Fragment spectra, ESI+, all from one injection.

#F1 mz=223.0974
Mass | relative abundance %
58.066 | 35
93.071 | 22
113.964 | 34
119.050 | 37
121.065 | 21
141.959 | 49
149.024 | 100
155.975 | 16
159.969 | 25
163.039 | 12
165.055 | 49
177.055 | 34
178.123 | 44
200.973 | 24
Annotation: Ion C12H15O4+, likely [M+H]+ of C12H14O4; structure open. Elutes at 4.1 min.
Assigned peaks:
  m/z 93.071 C7H9+
  m/z 119.050 C8H7O+
  m/z 121.065 C8H9O+
  m/z 149.024 C8H5O3+ (loss of C4H10O)
  m/z 163.039 C9H7O3+ (loss of C3H8O)
  m/z 165.055 C9H9O3+ (loss of C3H6O)
  m/z 177.055 C10H9O3+ (loss of C2H6O)

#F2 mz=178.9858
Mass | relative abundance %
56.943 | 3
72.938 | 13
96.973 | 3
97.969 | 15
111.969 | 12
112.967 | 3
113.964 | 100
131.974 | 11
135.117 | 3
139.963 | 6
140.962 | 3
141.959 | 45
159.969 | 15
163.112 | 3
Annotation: Reads as inorganic or metal-containing ion. Elutes at 4.1 min.

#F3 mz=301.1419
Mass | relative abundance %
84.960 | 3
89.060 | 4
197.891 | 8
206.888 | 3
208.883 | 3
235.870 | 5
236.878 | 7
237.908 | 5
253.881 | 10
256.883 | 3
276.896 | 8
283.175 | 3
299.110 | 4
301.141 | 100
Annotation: Best ion formula, uncertain: C16H22NaO4+. Another ion of the same compound would help confirm this. Elutes at 4.1 min.

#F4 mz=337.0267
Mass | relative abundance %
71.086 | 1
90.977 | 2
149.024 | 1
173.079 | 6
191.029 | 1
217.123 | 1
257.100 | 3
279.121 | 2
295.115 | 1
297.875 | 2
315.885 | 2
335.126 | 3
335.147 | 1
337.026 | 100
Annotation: Small ions: 71.086 C5H11+. Elutes at 4.1 min.

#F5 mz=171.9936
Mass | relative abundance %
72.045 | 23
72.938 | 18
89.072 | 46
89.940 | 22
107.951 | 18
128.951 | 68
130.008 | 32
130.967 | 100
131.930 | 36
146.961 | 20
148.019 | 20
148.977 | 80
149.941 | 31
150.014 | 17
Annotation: Likely iron adduct ion: FeC4H8N2O2+. Elutes at 4.2 min.

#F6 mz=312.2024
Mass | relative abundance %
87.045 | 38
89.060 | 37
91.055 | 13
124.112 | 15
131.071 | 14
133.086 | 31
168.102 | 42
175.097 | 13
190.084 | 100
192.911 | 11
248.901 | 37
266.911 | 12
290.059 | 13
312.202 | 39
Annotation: Best ion formula, uncertain: C13H30NO7+. This spectrum alone may not be enough to confirm it. Elutes at 4.2 min.

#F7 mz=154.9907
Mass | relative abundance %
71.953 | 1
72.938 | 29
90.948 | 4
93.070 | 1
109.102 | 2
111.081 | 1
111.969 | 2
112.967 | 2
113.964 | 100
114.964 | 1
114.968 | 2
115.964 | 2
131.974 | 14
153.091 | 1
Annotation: Reads as inorganic or metal-containing ion. Elutes at 4.2 min.

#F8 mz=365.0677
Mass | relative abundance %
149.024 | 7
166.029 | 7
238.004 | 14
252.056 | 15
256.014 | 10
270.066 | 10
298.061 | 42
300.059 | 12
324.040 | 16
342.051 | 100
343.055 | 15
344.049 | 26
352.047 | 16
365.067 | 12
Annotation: Likely iron adduct ion: FeC14H19N3O5+. Elutes at 4.2 min.

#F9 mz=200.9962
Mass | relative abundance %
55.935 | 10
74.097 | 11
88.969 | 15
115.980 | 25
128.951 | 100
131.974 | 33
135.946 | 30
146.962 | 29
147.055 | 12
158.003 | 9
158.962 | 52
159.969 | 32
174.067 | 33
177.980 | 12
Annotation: Reads as inorganic or metal-containing ion. Elutes at 4.2 min.

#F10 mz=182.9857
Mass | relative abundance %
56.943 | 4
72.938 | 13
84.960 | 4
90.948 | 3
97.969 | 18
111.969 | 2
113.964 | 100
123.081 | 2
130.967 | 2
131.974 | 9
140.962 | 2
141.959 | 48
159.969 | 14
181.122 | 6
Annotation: Reads as inorganic or metal-containing ion. Elutes at 4.2 min.

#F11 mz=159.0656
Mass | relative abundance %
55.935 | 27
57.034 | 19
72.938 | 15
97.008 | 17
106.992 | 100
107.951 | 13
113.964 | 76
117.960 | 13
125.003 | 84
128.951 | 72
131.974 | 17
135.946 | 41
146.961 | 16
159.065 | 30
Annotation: Ion formula C7H11O4+; adduct and structure open. Possibly formed in the source. Some main peaks are unassigned, so the spectrum may be mixed. Elutes at 4.2 min.

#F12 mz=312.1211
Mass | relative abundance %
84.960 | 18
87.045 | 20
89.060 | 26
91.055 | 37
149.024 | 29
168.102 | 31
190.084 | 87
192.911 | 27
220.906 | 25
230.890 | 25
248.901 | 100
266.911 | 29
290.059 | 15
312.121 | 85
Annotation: Best ion formula, uncertain: C16H19NNaO4+. Elutes at 4.2 min.

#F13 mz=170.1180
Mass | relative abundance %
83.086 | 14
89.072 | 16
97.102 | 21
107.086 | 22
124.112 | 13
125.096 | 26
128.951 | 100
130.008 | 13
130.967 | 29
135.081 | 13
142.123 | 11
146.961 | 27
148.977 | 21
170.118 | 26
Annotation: Ion formula C9H16NO2+; adduct and structure open. Some main peaks are unassigned, so the spectrum may be mixed. Elutes at 4.2 min.

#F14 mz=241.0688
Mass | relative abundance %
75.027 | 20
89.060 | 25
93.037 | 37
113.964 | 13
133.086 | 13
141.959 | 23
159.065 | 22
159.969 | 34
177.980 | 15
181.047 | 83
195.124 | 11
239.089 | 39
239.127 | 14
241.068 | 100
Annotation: Tentatively triacetin, CC(=O)OCC(COC(C)=O)OC(C)=O or a related isomer (C9H14O6, [M+Na]+). Elutes at 4.2 min.

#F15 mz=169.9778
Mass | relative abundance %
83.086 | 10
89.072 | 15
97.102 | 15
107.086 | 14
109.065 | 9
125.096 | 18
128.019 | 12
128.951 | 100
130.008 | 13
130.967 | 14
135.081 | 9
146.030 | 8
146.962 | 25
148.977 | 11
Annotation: Likely iron adduct ion: FeC4H6N2O2+. A better scan would help confirm this. Elutes at 4.2 min.

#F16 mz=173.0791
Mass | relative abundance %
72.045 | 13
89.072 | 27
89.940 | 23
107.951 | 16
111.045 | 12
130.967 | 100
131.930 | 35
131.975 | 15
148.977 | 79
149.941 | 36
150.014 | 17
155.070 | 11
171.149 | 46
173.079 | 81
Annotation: Best ion formula, uncertain: C6H14NaO4+. This spectrum alone may not be enough to confirm it. Some main peaks are unassigned, so the spectrum may be mixed. Elutes at 4.2 min.

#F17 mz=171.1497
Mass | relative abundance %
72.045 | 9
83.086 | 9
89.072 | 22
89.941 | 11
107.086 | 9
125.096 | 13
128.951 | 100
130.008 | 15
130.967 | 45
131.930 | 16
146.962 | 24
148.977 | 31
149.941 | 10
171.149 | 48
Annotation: Best ion formula, uncertain: C9H19N2O+. This spectrum alone may not be enough to confirm it. Some main peaks are unassigned, so the spectrum may be mixed. Elutes at 4.2 min.

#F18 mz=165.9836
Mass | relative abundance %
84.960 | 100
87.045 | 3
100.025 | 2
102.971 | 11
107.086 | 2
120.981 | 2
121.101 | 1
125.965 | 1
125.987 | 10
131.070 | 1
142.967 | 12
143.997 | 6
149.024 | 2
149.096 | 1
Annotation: Reads as inorganic or metal-containing ion. Elutes at 4.3 min.

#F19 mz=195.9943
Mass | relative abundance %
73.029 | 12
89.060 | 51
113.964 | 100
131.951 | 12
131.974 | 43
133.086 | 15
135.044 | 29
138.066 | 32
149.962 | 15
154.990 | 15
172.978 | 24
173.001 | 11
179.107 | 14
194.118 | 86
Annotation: Unknown. Elutes at 4.3 min.

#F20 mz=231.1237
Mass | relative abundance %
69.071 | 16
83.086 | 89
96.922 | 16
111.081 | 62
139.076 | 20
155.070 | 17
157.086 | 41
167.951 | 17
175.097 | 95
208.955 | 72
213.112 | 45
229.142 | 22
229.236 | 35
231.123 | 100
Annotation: Best ion formula, uncertain: C11H19O5+. Another ion of the same compound would help confirm this. Elutes at 4.3 min.
Assigned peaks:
  m/z 69.071 C5H9+
  m/z 83.086 C6H11+
  m/z 111.081 C7H11O+
  m/z 139.076 C8H11O2+ (loss of C3H8O3)
  m/z 155.070 C8H11O3+ (loss of C3H8O2)
  m/z 157.086 C8H13O3+ (loss of C3H6O2)
  m/z 175.097 C8H15O4+ (loss of C3H4O)
  m/z 213.112 C11H17O4+ (loss of H2O)
  m/z 231.123 precursor

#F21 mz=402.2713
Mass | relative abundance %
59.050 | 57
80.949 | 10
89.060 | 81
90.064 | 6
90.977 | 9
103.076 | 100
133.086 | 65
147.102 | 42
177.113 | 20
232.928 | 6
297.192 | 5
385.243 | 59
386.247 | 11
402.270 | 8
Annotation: Likely COCCOCCOCCOCCOCCOCCOCCOCCO (C17H36O9, [M+NH4]+). Class: Organooxygen compounds. Elutes at 4.4 min.
Assigned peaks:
  m/z 59.050 C3H7O+
  m/z 89.060 C4H9O2+
  m/z 103.076 C5H11O2+
  m/z 133.086 C6H13O3+
  m/z 147.102 C7H15O3+
  m/z 177.113 C8H17O4+
  m/z 297.192 C13H29O7+
  m/z 385.243 C17H37O9+ (loss of NH3)
  m/z 402.270 precursor
Candidates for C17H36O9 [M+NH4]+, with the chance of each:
  COCCOCCOCCOCCOCCOCCOCCOCCO: 0.75
  other: 0.25

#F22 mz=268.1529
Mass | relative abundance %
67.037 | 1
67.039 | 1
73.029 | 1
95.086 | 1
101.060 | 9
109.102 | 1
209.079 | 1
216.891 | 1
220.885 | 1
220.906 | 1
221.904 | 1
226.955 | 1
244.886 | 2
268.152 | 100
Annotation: Small ions: 109.102 C8H13+, 101.060 C5H9O2+, 95.086 C7H11+, 73.029 C3H5O2+. Elutes at 4.4 min.

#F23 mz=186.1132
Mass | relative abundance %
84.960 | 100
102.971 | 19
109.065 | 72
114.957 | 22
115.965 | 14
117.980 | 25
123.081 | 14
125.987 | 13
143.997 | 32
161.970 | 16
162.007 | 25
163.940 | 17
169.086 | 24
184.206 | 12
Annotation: Best ion formula, uncertain: C9H16NO3+. Some main peaks are unassigned, so the spectrum may be mixed. Elutes at 4.5 min.

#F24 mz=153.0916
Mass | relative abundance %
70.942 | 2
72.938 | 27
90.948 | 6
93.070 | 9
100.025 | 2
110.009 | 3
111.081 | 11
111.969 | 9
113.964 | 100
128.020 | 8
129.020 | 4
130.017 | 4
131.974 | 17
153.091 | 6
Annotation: Ion C9H13O2+, likely [M+H]+ of C9H12O2; structure open. Some main peaks are unassigned, so the spectrum may be mixed. Elutes at 4.5 min.

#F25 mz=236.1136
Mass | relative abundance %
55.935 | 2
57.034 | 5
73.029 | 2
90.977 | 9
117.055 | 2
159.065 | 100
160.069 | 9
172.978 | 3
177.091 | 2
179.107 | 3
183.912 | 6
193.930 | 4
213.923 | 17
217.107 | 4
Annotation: Tentatively triacetin, CC(=O)OCC(COC(C)=O)OC(C)=O or a related isomer (C9H14O6, [M+NH4]+). Elutes at 4.5 min.
Assigned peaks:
  m/z 57.034 C3H5O+
  m/z 159.065 C7H11O4+ (loss of C2H7NO2)
Candidates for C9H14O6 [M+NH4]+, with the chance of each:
  triacetin, CC(=O)OCC(COC(C)=O)OC(C)=O: 0.47
  other: 0.53

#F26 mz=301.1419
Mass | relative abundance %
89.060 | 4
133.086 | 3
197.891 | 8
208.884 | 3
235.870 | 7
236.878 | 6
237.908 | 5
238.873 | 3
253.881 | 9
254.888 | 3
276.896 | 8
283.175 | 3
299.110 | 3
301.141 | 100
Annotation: Small ions: 133.086 C6H13O3+, 89.060 C4H9O2+. Often a marker: 133.086 (polyethylene glycol unit), 89.060 (polyethylene glycol unit); isomers are possible. Elutes at 4.5 min.

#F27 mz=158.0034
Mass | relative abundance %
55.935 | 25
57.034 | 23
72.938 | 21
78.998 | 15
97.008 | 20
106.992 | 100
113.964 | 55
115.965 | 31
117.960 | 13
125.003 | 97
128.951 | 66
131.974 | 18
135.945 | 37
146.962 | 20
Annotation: No confident match or formula. Elutes at 4.5 min.

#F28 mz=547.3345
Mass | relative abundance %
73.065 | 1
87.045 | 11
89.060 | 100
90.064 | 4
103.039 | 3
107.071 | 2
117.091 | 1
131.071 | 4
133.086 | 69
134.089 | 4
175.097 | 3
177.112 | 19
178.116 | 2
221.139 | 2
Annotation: Likely dodecaethylene glycol, OCCOCCOCCOCCOCCOCCOCCOCCOCCOCCOCCOCCO (C24H50O13, [M+H]+). Class: Organooxygen compounds. Elutes at 4.5 min.
Assigned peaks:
  m/z 87.045 C4H7O2+
  m/z 89.060 C4H9O2+
  m/z 133.086 C6H13O3+
  m/z 177.112 C8H17O4+
Candidates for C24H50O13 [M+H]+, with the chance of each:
  dodecaethylene glycol, OCCOCCOCCOCCOCCOCCOCCOCCOCCOCCOCCOCCO: 0.84
  other: 0.16

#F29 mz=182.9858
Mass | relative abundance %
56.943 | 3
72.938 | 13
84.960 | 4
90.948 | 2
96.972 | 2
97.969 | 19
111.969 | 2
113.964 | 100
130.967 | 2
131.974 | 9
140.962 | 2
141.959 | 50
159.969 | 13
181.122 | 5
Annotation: Reads as inorganic or metal-containing ion. Elutes at 4.6 min.

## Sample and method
Instrument: Q Exactive HF-X
Study design: Interlaboratory comparison of LC-MS analysis of marine dissolved organic matter and algal extracts. Runs are replicate injections of DOM samples and blanks from one lab in positive mode.
Method: positive mode, MS2, Q Exactive HF-X
Run type: blank
Study: DOM Interlab-LCMS 2021 - lab 18
Accession: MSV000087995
